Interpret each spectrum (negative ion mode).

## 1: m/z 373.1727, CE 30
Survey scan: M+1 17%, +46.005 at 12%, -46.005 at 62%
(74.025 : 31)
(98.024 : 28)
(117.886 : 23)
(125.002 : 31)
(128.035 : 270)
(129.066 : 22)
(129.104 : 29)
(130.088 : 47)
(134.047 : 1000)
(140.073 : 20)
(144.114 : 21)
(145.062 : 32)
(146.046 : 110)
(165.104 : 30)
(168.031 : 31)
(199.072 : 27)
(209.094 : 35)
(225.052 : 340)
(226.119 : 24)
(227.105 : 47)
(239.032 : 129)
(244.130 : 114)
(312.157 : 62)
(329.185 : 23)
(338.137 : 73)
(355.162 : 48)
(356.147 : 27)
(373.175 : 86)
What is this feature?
The ion is C15H25N4O7-. Another ion of the same compound would help confirm this. RT 2.0 min.

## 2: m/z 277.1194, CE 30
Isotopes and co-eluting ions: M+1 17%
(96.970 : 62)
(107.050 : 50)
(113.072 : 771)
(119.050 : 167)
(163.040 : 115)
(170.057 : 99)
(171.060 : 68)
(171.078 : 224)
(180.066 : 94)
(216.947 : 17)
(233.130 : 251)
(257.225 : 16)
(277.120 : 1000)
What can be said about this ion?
Tentatively prolyltyrosine, O=C(O)C(Cc1ccc(O)cc1)NC(=O)C1CCCN1 or a related isomer (C14H18N2O4, [M-H]-). Class: Carboxylic acids and derivatives. (p = 0.64). RT 2.0 min.
Annotated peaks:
  107.050 = C7H7O-
  113.072 = C5H9N2O-
  119.050 = C8H7O-
  163.040 = C9H7O3-
  171.078 = C7H11N2O3-
  180.066 = C9H10NO3- loss of C5H7NO
  233.130 = C13H17N2O2- loss of CO2
  277.120 = C14H17N2O4- (precursor)
Ranked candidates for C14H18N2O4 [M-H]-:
  0.64 prolyltyrosine, O=C(O)C(Cc1ccc(O)cc1)NC(=O)C1CCCN1
  0.03 O=C(NC(=O)C1CCCN1)C(O)Cc1ccc(O)cc1 (in silico)
  0.33 not listed

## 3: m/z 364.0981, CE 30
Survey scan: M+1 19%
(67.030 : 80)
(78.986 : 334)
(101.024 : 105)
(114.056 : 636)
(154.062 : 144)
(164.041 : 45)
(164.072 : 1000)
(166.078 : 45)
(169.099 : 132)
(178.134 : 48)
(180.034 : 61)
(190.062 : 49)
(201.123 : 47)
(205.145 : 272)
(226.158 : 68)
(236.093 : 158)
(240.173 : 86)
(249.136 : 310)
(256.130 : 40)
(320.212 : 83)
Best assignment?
Small ions: 169.099 C8H13N2O2-, 154.062 C6H8N3O2-, 114.056 C5H8NO2-, 101.024 C4H5O3-, 67.030 C3H3N2-. No formula scored well. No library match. RT 2.0 min.

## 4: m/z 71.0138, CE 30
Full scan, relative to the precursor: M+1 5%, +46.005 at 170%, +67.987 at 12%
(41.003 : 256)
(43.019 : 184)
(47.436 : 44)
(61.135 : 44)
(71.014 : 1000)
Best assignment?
Tentatively Acrylic acid, C=CC(=O)O (C3H4O2, [M-H]-). (p = 0.59). RT 2.0 min.
Annotated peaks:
  41.003 = C2HO- loss of CH2O
  43.019 = C2H3O- loss of CO
  71.014 = C3H3O2- (precursor)
Ranked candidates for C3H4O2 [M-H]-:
  0.59 Acrylic acid, C=CC(=O)O
  0.41 not listed

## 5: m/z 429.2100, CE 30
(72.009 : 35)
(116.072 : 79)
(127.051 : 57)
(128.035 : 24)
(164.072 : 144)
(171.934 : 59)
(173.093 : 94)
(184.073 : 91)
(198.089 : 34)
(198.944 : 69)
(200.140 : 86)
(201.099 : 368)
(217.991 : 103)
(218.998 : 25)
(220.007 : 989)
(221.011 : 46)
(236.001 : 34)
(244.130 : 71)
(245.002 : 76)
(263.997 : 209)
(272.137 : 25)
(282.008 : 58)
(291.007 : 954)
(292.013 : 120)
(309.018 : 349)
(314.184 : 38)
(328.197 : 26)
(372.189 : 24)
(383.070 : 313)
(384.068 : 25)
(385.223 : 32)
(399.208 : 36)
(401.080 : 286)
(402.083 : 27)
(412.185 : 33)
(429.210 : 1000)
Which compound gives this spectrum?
Likely formula C17H30N6O7 ([M-H]-, ion C17H29N6O7-). The spectrum may be mixed. RT 2.0 min.

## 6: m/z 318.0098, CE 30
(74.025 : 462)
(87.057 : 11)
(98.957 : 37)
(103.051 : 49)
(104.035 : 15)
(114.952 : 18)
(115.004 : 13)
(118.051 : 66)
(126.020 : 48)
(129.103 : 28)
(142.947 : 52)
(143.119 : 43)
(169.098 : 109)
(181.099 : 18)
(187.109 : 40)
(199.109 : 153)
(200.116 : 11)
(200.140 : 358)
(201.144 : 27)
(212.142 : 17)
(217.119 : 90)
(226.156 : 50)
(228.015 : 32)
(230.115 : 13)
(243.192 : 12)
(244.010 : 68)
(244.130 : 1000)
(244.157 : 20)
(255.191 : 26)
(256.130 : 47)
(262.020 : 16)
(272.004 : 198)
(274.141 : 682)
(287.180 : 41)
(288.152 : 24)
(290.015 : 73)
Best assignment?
Small ions: 74.025 C2H4NO2-. No formula scored well. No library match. The spectrum may be mixed. RT 2.0 min.

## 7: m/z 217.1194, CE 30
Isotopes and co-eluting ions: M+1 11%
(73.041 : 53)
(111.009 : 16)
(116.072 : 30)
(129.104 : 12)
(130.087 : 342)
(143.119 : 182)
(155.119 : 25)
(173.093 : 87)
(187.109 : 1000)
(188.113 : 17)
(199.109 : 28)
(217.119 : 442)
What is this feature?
Likely Serylleucine, CC(C)CC(NC(=O)C(N)CO)C(=O)O or a close isomer (C9H18N2O4, [M-H]-). Class: Carboxylic acids and derivatives. (p = 0.71). RT 2.0 min.
Annotated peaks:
  73.041 = C2H5N2O-
  130.087 = C6H12NO2- loss of C3H5NO2
  143.119 = C7H15N2O- loss of C2H2O3
  173.093 = C7H13N2O3- loss of C2H4O
  187.109 = C8H15N2O3- loss of CH2O
  217.119 = C9H17N2O4- (precursor)
Ranked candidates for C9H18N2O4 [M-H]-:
  0.39 Serylleucine, CC(C)CC(NC(=O)C(N)CO)C(=O)O
  0.12 Ser-Ile, CCC(C)C(NC(=O)C(N)CO)C(=O)O
  0.49 not listed

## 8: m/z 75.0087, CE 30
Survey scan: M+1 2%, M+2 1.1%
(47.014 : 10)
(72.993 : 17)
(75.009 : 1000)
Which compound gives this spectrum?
The ion is C2H3O3-. Possibly formed in the source. RT 2.1 min.

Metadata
Organism: Lacticaseibacillus casei
Mass spectrometer: Thermo Orbitrap Exploris 120
Preparation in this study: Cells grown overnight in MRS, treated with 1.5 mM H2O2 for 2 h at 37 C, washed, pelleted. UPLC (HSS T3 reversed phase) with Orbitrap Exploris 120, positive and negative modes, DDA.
Run details: treatment: hydrogen peroxide oxidative stress; material: bacterial cells; time: 2 hours; medium: MRS; dose: 1.5 mM; method: negative ion mode, reversed phase; genotype: evolved strain
Data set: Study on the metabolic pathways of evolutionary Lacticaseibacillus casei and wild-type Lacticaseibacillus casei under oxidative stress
